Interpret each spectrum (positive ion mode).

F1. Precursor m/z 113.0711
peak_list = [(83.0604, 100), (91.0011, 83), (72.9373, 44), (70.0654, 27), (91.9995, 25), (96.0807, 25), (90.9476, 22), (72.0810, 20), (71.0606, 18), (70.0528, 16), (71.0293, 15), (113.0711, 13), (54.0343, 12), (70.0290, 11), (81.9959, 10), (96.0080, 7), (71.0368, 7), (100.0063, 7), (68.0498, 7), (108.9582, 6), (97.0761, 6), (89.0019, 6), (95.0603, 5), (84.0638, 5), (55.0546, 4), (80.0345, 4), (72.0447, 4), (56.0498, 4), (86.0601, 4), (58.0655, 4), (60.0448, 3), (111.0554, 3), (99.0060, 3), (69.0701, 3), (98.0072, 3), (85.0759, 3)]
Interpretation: C5H9N2O+; most likely C5H8N2O as [M+H]+. No structure assigned. Retention time: 3.7 min.

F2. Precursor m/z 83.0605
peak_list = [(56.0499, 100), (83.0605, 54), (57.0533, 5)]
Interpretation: Tentatively Fomepizole, Cc1cn[nH]c1 (C4H6N2, [M+H]+). Confidence 0.66. Retention time: 3.8 min.
Assigned peaks: 56.0499 C3H6N+ (HCN lost); 83.0605 precursor
Ranked candidates for C4H6N2 [M+H]+: Fomepizole, Cc1cn[nH]c1 (0.66); 4-methylimidazole, Cc1cnc[nH]1 (0.09); not listed (0.25)

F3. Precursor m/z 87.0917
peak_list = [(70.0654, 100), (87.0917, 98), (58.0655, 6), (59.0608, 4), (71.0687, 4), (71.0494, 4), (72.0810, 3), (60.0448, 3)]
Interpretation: Tentatively Piperazine, C1CNCCN1 (C4H10N2, [M+H]+). Confidence 0.70. Retention time: 3.8 min.
Assigned peaks: 58.0655 C3H8N+ (CH3N lost); 59.0608 C2H7N2+ (C2H4 lost); 70.0654 C4H8N+ (NH3 lost); 87.0917 precursor
Ranked candidates for C4H10N2 [M+H]+: Piperazine, C1CNCCN1 (0.70); pyrrolidin-3-amine, NC1CCNC1 (0.04); not listed (0.26)

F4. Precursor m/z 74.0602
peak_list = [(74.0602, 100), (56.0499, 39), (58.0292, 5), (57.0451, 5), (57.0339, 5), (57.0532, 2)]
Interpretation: C3H8NO+; most likely C3H7NO as [M+H]+. No structure assigned. Confidence 0.96. Retention time: 3.9 min.
Assigned peaks: 56.0499 C3H6N+ (H2O lost); 57.0339 C3H5O+ (NH3 lost); 58.0292 C2H4NO+ (CH4 lost); 74.0602 precursor
Ranked candidates for C3H7NO [M+H]+: Aminoacetone, CC(=O)CN (0.42); Acetone oxime, CC(C)=NO (0.06); N-Methylacetamide, CNC(C)=O (0.03); 3-Aminopropanal, NCCC=O (0.03); not listed (0.46)

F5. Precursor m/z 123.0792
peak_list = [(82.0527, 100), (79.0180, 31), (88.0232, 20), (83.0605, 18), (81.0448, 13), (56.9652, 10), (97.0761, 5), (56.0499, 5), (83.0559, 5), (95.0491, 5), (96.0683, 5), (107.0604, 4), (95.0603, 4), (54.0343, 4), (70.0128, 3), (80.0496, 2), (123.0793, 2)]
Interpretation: Tentative composition C8H11O+. This scan alone may not settle the call. Much of the strong signal is not assigned to this ion. Retention time: 3.9 min.

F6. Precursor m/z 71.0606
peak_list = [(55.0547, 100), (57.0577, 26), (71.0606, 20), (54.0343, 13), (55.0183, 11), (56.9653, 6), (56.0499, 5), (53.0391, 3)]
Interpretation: C3H7N2+; most likely C3H6N2 as [M+H]+. No structure assigned. Much of the strong signal is not assigned to this ion. Retention time: 3.9 min.

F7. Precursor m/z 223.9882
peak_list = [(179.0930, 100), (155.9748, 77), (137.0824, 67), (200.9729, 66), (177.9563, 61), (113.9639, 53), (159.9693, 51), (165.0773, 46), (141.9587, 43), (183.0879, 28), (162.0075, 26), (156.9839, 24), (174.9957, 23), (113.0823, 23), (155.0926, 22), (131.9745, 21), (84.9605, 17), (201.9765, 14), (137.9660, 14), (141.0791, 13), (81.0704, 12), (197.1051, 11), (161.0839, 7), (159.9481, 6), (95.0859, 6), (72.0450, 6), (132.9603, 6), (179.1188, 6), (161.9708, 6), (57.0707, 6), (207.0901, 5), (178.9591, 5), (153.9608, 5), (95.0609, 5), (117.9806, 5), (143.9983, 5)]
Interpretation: Reads as inorganic or metal-containing ion. This scan alone may not settle the call. Confidence 0.77. Retention time: 3.9 min.

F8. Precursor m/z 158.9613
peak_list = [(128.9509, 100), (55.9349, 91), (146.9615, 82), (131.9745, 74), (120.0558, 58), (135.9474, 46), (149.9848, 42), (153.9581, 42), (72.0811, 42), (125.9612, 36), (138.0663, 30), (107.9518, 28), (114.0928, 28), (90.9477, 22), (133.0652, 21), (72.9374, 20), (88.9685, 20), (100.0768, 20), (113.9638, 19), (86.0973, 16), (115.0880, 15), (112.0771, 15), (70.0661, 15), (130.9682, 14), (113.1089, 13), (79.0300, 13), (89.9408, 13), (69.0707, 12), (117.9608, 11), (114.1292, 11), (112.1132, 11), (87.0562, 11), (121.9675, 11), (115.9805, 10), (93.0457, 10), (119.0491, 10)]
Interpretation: Reads as inorganic or metal-containing ion. Confidence 0.80. Retention time: 3.9 min.

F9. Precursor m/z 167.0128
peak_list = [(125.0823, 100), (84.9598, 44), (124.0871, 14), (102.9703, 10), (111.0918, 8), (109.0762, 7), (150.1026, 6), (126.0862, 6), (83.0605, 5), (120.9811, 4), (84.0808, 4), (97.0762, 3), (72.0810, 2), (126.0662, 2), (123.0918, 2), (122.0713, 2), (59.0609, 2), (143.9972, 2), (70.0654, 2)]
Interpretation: Probably not a sample metabolite as such: calcium adduct ion, CaC5H7N2O2+. This scan alone may not settle the call. Confidence 0.87. Retention time: 3.9 min.

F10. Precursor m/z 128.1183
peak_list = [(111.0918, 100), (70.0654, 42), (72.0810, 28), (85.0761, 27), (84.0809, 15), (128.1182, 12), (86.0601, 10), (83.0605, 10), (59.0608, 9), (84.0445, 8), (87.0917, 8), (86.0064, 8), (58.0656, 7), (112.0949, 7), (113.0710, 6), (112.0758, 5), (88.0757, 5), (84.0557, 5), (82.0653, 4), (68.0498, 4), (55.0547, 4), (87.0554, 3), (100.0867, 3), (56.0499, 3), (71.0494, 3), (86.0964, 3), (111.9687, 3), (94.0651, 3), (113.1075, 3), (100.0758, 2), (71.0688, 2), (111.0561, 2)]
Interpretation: The ion is C6H14N3+. This scan alone may not settle the call. Confidence 0.95. Retention time: 4.0 min.
Assigned peaks: 58.0656 C3H8N+ (C3H6N2 lost); 59.0608 C2H7N2+ (C4H7N lost); 70.0654 C4H8N+ (C2H6N2 lost); 72.0810 C4H10N+ (C2H4N2 lost); 82.0653 C5H8N+ (CH6N2 lost); 83.0605 C4H7N2+ (C2H7N lost); 84.0557 C3H6N3+ (C3H8 lost); 84.0809 C5H10N+ (CH4N2 lost); 85.0761 C4H9N2+ (C2H5N lost); 87.0917 C4H11N2+ (C2H3N lost); 111.0918 C6H11N2+ (NH3 lost); 128.1182 precursor

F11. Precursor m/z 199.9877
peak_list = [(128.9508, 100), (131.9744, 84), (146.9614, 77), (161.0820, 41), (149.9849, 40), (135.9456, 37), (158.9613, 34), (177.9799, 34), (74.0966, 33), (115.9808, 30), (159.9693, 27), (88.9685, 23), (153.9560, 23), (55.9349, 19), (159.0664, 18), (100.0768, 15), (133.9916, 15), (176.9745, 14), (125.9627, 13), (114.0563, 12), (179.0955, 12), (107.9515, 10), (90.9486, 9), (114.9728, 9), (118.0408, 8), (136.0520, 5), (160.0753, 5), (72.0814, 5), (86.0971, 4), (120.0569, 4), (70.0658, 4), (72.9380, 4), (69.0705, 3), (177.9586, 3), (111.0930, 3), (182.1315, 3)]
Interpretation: Reads as inorganic or metal-containing ion. Confidence 0.80. Retention time: 4.0 min.

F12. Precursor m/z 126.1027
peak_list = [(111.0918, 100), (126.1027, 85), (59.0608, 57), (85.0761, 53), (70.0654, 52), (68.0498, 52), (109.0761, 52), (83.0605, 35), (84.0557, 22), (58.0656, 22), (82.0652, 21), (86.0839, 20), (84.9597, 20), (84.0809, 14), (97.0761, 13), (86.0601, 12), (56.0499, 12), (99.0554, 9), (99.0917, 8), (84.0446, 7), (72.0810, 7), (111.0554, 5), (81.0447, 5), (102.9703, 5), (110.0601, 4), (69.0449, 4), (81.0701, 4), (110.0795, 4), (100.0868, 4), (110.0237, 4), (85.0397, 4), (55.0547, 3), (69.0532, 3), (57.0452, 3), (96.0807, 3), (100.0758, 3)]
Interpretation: The ion is C6H12N3+. Confidence 1.00. Retention time: 4.0 min.
Assigned peaks: 56.0499 C3H6N+ (C3H6N2 lost); 58.0656 C3H8N+ (C3H4N2 lost); 59.0608 C2H7N2+ (C4H5N lost); 68.0498 C4H6N+ (C2H6N2 lost); 69.0449 C3H5N2+ (C3H7N lost); 70.0654 C4H8N+ (C2H4N2 lost); 72.0810 C4H10N+ (C2H2N2 lost); 81.0447 C4H5N2+ (C2H7N lost); 82.0652 C5H8N+ (CH4N2 lost); 83.0605 C4H7N2+ (C2H5N lost); 84.0557 C3H6N3+ (C3H6 lost); 84.0809 C5H10N+ (CH2N2 lost); 85.0761 C4H9N2+ (C2H3N lost); 97.0761 C5H9N2+ (CH3N lost); 99.0917 C5H11N2+ (HCN lost); 109.0761 C6H9N2+ (NH3 lost); 126.1027 precursor

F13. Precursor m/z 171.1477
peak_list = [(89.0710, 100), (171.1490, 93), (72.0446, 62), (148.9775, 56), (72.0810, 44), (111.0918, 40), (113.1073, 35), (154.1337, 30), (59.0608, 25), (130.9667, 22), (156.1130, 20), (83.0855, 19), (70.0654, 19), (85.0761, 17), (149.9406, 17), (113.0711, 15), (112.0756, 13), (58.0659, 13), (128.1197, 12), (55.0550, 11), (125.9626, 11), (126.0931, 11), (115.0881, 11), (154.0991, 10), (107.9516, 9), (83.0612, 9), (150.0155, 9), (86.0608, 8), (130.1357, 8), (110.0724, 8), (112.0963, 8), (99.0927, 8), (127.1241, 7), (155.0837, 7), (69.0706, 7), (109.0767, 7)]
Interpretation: [M+H]+ of C9H18N2O; a weak lead is 3-Cyclohexyl-1,1-dimethylurea, CN(C)C(=O)NC1CCCCC1 or something close to it. This scan alone may not settle the call. Confidence 0.56. Retention time: 4.0 min.
Assigned peaks: 55.0550 C4H7+; 58.0659 C3H8N+; 59.0608 C2H7N2+; 69.0706 C5H9+; 70.0654 C4H8N+; 72.0446 C3H6NO+ (C6H13N lost); 72.0810 C4H10N+ (C5H9NO lost); 83.0612 C4H7N2+ (C5H12O lost); 83.0855 C6H11+ (C3H8N2O lost); 85.0761 C4H9N2+ (C5H10O lost); 86.0608 C4H8NO+ (C5H11N lost); 89.0710 C3H9N2O+ (C6H10 lost); 99.0927 C5H11N2+ (C4H8O lost); 109.0767 C6H9N2+ (C3H10O lost); 111.0918 C6H11N2+ (C3H8O lost); 112.0756 C6H10NO+ (C3H9N lost); 113.0711 C5H9N2O+ (C4H10 lost); 113.1073 C6H13N2+ (C3H6O lost); 115.0881 C5H11N2O+ (C4H8 lost); 126.0931 C7H12NO+ (C2H7N lost); 127.1241 C7H15N2+ (C2H4O lost); 171.1490 precursor
Ranked candidates for C9H18N2O [M+H]+: 3-Cyclohexyl-1,1-dimethylurea, CN(C)C(=O)NC1CCCCC1 (0.45); not listed (0.55)

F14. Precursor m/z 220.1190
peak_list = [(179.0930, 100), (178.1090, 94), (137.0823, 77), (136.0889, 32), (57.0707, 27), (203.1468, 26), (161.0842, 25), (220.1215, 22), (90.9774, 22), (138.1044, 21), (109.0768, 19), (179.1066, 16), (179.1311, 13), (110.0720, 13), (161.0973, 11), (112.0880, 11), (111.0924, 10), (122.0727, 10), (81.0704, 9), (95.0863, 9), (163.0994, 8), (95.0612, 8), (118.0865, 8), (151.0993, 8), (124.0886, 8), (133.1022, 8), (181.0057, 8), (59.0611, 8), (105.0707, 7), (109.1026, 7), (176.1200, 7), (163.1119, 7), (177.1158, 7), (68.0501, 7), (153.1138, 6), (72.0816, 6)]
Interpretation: Tentative composition C10H14N5O+. Confidence 0.88. Retention time: 4.0 min.
Assigned peaks: 57.0707 C4H9+; 59.0611 C2H7N2+; 68.0501 C4H6N+; 72.0816 C4H10N+; 81.0704 C6H9+; 95.0612 C5H7N2+; 95.0863 C7H11+; 109.0768 C6H9N2+; 110.0720 C5H8N3+; 111.0924 C6H11N2+; 112.0880 C5H10N3+; 137.0823 C6H9N4+ (C4H5NO lost); 153.1138 C7H13N4+ (C3HNO lost); 177.1158 C9H13N4+ (HNCO lost); 178.1090 C8H12N5+ (C2H2O lost); 179.0930 C8H11N4O+ (C2H3N lost); 220.1215 precursor

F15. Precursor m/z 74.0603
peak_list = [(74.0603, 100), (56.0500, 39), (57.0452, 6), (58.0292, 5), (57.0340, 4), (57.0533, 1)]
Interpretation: C3H8NO+; most likely C3H7NO as [M+H]+. No structure assigned. Confidence 0.96. Retention time: 4.0 min.
Assigned peaks: 56.0500 C3H6N+ (H2O lost); 57.0340 C3H5O+ (NH3 lost); 58.0292 C2H4NO+ (CH4 lost); 74.0603 precursor
Ranked candidates for C3H7NO [M+H]+: Aminoacetone, CC(=O)CN (0.42); Acetone oxime, CC(C)=NO (0.06); N-Methylacetamide, CNC(C)=O (0.03); 3-Aminopropanal, NCCC=O (0.03); not listed (0.46)

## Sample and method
Instrument: Q-Exactive
Method: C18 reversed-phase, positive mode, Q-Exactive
Run type: blank
Project: Mouse Blood Metabolites
Accession: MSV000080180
